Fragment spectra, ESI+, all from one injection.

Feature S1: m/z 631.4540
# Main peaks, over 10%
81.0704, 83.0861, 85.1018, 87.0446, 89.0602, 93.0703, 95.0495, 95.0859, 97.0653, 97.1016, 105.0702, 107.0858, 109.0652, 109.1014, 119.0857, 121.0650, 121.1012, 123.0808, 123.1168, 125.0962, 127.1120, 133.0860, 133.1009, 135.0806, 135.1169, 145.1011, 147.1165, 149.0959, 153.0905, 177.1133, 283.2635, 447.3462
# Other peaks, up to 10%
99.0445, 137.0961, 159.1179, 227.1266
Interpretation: By mass alone: 147.1165 C11H15+, 145.1011 C11H13+, 137.0961 C9H13O+, 135.1169 C10H15+, 127.1120 C8H15O+, 123.1168 C9H15+, 121.0650 C8H9O+, 119.0857 C9H11+, 109.1014 C8H13+, 109.0652 C7H9O+, 107.0858 C8H11+, 105.0702 C8H9+, 99.0445 C5H7O2+, 97.1016 C7H13+, 97.0653 C6H9O+, 95.0859 C7H11+, 95.0495 C6H7O+, 93.0703 C7H9+, 89.0602 C4H9O2+, 87.0446 C4H7O2+, 85.1018 C6H13+, 83.0861 C6H11+, 81.0704 C6H9+. Formula: undetermined. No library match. Eluted at 5.7 min.

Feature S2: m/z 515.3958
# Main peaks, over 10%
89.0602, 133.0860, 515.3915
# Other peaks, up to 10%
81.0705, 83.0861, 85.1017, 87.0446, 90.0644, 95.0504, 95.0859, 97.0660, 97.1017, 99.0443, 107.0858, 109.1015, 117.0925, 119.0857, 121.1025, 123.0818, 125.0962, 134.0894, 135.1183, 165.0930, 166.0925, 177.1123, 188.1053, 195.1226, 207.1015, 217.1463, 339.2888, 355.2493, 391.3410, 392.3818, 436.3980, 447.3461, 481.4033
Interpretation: By mass alone: 119.0857 C9H11+, 109.1015 C8H13+, 107.0858 C8H11+, 99.0443 C5H7O2+, 97.1017 C7H13+, 95.0859 C7H11+, 89.0602 C4H9O2+, 87.0446 C4H7O2+, 85.1017 C6H13+, 83.0861 C6H11+, 81.0705 C6H9+. Formula candidates: C29H55O7+ (score 0.14, explains 79%). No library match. Eluted at 5.9 min.

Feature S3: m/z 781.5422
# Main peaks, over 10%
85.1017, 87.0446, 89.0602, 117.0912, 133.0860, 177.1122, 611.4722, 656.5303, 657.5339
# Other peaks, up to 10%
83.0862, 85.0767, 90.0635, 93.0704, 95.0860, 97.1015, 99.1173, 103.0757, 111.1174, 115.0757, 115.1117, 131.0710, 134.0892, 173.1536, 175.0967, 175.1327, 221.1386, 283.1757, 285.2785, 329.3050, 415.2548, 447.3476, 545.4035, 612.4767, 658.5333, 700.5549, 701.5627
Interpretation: By mass alone: 117.0912 C6H13O2+, 89.0602 C4H9O2+, 87.0446 C4H7O2+, 85.1017 C6H13+. Formula: undetermined. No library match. Eluted at 6.1 min.

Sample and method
Source given for the study: environmental samples
Acquired on: Q-Exactive
Preparation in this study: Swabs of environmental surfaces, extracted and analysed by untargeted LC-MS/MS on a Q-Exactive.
Setting: human habitat
Material: environmental swab
Project: MS Human Habitat Group 2
